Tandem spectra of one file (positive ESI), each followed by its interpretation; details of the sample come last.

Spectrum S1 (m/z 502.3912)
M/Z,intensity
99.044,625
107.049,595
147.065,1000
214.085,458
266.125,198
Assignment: Fragments with one fitting formula: 99.044 C5H7O2+. Formula candidates: C31H52NO4+ (88% of fragment height); C28H56NO4S+ (88% of fragment height). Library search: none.

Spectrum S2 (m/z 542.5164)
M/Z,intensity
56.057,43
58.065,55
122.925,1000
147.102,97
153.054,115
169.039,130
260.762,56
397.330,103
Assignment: Fragments with one fitting formula: 153.054 C8H9O3+, 58.065 C3H8N+. No formula scored well. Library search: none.

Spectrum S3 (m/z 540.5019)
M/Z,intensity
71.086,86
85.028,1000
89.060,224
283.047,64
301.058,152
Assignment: Fragments with one fitting formula: 89.060 C4H9O2+, 85.028 C4H5O2+, 71.086 C5H11+. Commonly read as 89.060 (polyethylene glycol unit), though other structures fit. No formula scored well. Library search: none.

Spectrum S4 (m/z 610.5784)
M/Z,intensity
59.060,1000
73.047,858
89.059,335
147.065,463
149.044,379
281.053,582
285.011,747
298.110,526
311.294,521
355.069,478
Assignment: Fragments with one fitting formula: 89.059 C4H9O2+, 59.060 C2H7N2+. Commonly read as 89.059 (polyethylene glycol unit), though other structures fit. No formula scored well. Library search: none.

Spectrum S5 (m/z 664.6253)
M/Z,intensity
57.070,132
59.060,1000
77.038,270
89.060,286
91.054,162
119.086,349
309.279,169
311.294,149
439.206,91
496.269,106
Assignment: Fragments with one fitting formula: 119.086 C9H11+, 91.054 C7H7+, 89.060 C4H9O2+, 77.038 C6H5+, 59.060 C2H7N2+, 57.070 C4H9+. Commonly read as 91.054 (benzyl or tropylium), 89.060 (polyethylene glycol unit), though other structures fit. No formula scored well. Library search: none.

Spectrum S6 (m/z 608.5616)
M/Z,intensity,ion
57.033,271,C3H5O+
57.070,678,C4H9+
87.044,237,C4H7O2+
97.101,287,C7H13+
154.125,272,
253.217,344,C16H29O2+
255.232,906,C16H31O2+
309.279,753,C20H37O2+
384.144,1000,
495.272,272,
Assignment: Tentative composition C38H74NO4+. Confidence 0.89.

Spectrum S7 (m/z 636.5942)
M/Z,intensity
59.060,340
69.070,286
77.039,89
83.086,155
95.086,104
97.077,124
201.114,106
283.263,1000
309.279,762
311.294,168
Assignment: Fragments with one fitting formula: 97.077 C5H9N2+, 95.086 C7H11+, 83.086 C6H11+, 77.039 C6H5+, 69.070 C5H9+, 59.060 C2H7N2+. No formula scored well. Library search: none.

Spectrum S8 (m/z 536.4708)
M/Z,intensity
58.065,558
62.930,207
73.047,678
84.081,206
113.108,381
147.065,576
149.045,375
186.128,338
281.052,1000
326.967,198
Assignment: Fragments with one fitting formula: 113.108 C6H13N2+, 84.081 C5H10N+, 58.065 C3H8N+. Commonly read as 84.081 (lysine or pipecolate immonium), though other structures fit. No formula scored well. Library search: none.

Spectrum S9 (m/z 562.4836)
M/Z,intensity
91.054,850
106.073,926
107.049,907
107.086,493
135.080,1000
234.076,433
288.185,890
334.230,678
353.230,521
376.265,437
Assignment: Fragments with one fitting formula: 107.086 C8H11+, 107.049 C7H7O+, 91.054 C7H7+. Commonly read as 91.054 (benzyl or tropylium), though other structures fit. No formula scored well. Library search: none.

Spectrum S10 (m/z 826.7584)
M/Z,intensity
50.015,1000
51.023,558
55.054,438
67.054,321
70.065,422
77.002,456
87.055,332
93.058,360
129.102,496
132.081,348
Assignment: Fragments with one fitting formula: 132.081 C9H10N+, 129.102 C6H13N2O+, 87.055 C3H7N2O+, 70.065 C4H8N+, 67.054 C5H7+, 55.054 C4H7+, 51.023 C4H3+. Commonly read as 70.065 (proline immonium), though other structures fit. No formula scored well. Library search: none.

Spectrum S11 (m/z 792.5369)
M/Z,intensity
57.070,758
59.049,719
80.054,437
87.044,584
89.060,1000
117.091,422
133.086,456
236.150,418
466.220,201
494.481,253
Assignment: Fragments with one fitting formula: 133.086 C6H13O3+, 117.091 C6H13O2+, 89.060 C4H9O2+, 87.044 C4H7O2+, 59.049 C3H7O+, 57.070 C4H9+. Commonly read as 133.086 (polyethylene glycol unit), 89.060 (polyethylene glycol unit), though other structures fit. No formula scored well. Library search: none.

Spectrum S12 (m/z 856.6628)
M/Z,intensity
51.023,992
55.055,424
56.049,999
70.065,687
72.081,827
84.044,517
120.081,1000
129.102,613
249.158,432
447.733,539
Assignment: Fragments with one fitting formula: 129.102 C6H13N2O+, 120.081 C8H10N+, 84.044 C4H6NO+, 72.081 C4H10N+, 70.065 C4H8N+, 56.049 C3H6N+, 55.055 C4H7+, 51.023 C4H3+. Commonly read as 120.081 (phenylalanine immonium), 84.044 (glutamate or glutamine fragment), 70.065 (proline immonium), though other structures fit. No formula scored well. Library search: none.

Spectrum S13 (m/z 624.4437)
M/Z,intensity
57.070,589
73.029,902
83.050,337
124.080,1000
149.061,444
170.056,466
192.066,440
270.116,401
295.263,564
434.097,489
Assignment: Fragments with one fitting formula: 170.056 C6H8N3O3+, 83.050 C5H7O+, 73.029 C3H5O2+, 57.070 C4H9+. No formula scored well. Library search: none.

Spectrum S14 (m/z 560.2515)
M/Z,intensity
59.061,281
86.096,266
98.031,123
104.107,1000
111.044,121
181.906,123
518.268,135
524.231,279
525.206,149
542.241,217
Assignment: Losses from the precursor: H2O to 542.241, 2 H2O to 524.231. Fragments with one fitting formula: 104.107 C5H14NO+, 86.096 C5H12N+, 59.061 C2H7N2+. Commonly read as 104.107 (choline), 86.096 (leucine or isoleucine immonium), though other structures fit. Formula candidates: C30H34N5O6+ (72% of fragment height). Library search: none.

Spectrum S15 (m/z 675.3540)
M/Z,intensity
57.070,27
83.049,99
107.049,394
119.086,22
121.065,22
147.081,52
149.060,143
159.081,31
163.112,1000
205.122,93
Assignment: Formula candidates: C40H51O9+ (100% of fragment height). The first would be C40H50O9 as [M+H]+. Assuming C40H51O9+: main product ions: 205.122 C13H17O2+, 163.112 C11H15O+, 149.060 C9H9O2+, 147.081 C10H11O+, 107.049 C7H7O+, 83.049 C5H7O+. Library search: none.

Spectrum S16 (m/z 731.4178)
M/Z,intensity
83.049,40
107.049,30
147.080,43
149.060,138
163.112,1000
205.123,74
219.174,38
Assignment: Fragments with one fitting formula: 163.112 C11H15O+. Formula candidates: C44H59O9+ (100% of fragment height); C32H63N2O16+ (100% of fragment height). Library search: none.

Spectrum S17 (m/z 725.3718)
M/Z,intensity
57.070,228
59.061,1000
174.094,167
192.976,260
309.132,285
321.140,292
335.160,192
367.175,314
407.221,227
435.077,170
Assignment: Fragments with one fitting formula: 59.061 C2H7N2+, 57.070 C4H9+. No formula scored well. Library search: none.

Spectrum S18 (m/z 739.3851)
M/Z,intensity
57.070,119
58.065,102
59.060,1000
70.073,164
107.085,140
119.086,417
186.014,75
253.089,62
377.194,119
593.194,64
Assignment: Fragments with one fitting formula: 119.086 C9H11+, 107.085 C8H11+, 59.060 C2H7N2+, 58.065 C3H8N+, 57.070 C4H9+. No formula scored well. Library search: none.

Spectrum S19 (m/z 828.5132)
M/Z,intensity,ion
56.049,123,
70.065,485,
84.044,218,
84.081,1000,
86.096,318,
110.071,291,
120.081,248,
129.102,446,
136.076,259,
170.044,124,C7H8NO4+
Assignment: Tentative composition C43H74NO14+. This spectrum alone may not be enough to confirm it. Confidence 0.62.

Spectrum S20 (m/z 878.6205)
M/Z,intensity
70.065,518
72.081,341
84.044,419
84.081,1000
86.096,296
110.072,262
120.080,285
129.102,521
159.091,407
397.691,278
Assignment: Fragments with one fitting formula: 159.091 C10H11N2+, 120.080 C8H10N+, 86.096 C5H12N+, 84.081 C5H10N+, 84.044 C4H6NO+, 72.081 C4H10N+, 70.065 C4H8N+. Commonly read as 159.091 (tryptophan immonium), 120.080 (phenylalanine immonium), 86.096 (leucine or isoleucine immonium), though other structures fit. No formula scored well. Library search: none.

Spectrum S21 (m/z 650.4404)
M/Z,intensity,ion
60.081,77,C3H10N+
71.073,29,
86.096,360,C5H12N+
104.107,25,
125.000,102,C2H6O4P+
184.073,1000,C5H15NO4P+
259.153,29,
Assignment: Likely the lipid PC 25:1;O (C33H65NO9P, [M]+). Confidence 0.70.

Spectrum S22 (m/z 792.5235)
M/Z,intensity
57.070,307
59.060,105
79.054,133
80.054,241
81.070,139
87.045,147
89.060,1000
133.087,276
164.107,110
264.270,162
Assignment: Fragments with one fitting formula: 164.107 C10H14NO+, 133.087 C6H13O3+, 89.060 C4H9O2+, 81.070 C6H9+, 79.054 C6H7+, 59.060 C2H7N2+, 57.070 C4H9+. Commonly read as 133.087 (polyethylene glycol unit), 89.060 (polyethylene glycol unit), though other structures fit. No formula scored well. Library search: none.

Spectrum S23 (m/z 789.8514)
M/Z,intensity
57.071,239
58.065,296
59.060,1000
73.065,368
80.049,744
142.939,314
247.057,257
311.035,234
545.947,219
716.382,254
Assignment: Fragments with one fitting formula: 80.049 C5H6N+, 73.065 C4H9O+, 59.060 C2H7N2+, 58.065 C3H8N+. No formula scored well. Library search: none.

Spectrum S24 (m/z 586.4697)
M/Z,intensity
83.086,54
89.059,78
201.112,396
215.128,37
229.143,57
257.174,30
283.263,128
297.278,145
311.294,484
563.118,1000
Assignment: Fragments with one fitting formula: 89.059 C4H9O2+, 83.086 C6H11+. No formula scored well. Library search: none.

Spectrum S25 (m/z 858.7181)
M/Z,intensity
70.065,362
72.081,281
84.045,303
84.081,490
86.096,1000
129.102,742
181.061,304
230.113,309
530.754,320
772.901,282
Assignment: Fragments with one fitting formula: 129.102 C6H13N2O+, 86.096 C5H12N+, 84.081 C5H10N+, 84.045 C4H6NO+, 72.081 C4H10N+, 70.065 C4H8N+. Commonly read as 86.096 (leucine or isoleucine immonium), 84.081 (lysine or pipecolate immonium), 84.045 (glutamate or glutamine fragment), though other structures fit. No formula scored well. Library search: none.

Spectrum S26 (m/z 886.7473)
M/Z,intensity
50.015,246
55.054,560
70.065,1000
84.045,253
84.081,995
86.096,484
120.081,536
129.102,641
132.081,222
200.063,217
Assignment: Fragments with one fitting formula: 132.081 C9H10N+, 129.102 C6H13N2O+, 120.081 C8H10N+, 86.096 C5H12N+, 84.081 C5H10N+, 84.045 C4H6NO+, 70.065 C4H8N+, 55.054 C4H7+. Commonly read as 120.081 (phenylalanine immonium), 86.096 (leucine or isoleucine immonium), 84.081 (lysine or pipecolate immonium), though other structures fit. No formula scored well. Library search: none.

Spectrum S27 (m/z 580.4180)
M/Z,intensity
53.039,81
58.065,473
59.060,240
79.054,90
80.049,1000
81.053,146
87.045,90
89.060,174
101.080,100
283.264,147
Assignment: Fragments with one fitting formula: 89.060 C4H9O2+, 80.049 C5H6N+, 79.054 C6H7+, 59.060 C2H7N2+, 58.065 C3H8N+, 53.039 C4H5+. Commonly read as 89.060 (polyethylene glycol unit), though other structures fit. No formula scored well. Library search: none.

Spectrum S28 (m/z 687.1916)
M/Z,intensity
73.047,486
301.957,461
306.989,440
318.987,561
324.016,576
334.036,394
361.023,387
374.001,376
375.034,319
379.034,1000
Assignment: No formula scored well. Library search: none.

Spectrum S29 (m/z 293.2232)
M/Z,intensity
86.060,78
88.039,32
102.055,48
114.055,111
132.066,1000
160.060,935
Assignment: Fragments with one fitting formula: 114.055 C5H8NO2+, 86.060 C4H8NO+. No formula scored well. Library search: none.

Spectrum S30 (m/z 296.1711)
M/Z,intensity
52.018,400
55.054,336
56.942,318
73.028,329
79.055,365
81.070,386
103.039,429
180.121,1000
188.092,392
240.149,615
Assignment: Fragments with one fitting formula: 103.039 C4H7O3+, 81.070 C6H9+, 73.028 C3H5O2+, 55.054 C4H7+, 52.018 C3H2N+. No formula scored well. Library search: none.

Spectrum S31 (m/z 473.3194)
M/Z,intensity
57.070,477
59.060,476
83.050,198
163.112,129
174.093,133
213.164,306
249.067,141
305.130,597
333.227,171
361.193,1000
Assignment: Fragments with one fitting formula: 163.112 C11H15O+, 59.060 C2H7N2+, 57.070 C4H9+. Formula candidates: C28H45N2O2S+ (83% of fragment height). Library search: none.

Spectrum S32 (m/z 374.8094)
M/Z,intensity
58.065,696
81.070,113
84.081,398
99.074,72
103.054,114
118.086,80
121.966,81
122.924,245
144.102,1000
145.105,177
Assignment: Fragments with one fitting formula: 144.102 C7H14NO2+, 118.086 C5H12NO2+, 103.054 C8H7+, 84.081 C5H10N+, 81.070 C6H9+, 58.065 C3H8N+. Commonly read as 84.081 (lysine or pipecolate immonium), though other structures fit. No formula scored well. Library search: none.

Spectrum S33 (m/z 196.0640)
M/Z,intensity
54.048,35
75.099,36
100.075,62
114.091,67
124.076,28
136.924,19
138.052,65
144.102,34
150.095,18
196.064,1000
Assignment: [M+H]+ of C6H13NO4S, probably MES, O=S(=O)(O)CCN1CCOCC1.

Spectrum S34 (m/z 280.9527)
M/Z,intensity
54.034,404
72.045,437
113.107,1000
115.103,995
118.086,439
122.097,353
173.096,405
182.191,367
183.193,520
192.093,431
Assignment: Fragments with one fitting formula: 72.045 C3H6NO+, 54.034 C3H4N+. No formula scored well. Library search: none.
